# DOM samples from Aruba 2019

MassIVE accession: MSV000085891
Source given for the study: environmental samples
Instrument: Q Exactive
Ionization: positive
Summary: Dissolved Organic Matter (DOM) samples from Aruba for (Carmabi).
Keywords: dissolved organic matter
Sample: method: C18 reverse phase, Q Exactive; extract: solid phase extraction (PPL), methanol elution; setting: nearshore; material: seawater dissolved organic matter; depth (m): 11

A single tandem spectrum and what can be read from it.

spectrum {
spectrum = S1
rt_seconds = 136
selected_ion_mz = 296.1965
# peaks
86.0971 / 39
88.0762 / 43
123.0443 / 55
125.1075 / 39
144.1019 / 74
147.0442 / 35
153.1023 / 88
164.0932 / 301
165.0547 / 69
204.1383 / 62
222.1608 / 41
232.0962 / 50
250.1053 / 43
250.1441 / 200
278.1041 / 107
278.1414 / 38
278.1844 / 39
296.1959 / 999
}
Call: Fragments with one fitting formula: 153.1023 C8H13N2O+, 144.1019 C7H14NO2+, 125.1075 C7H13N2+, 123.0443 C7H7O2+, 88.0762 C4H10NO+. No confident formula. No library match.
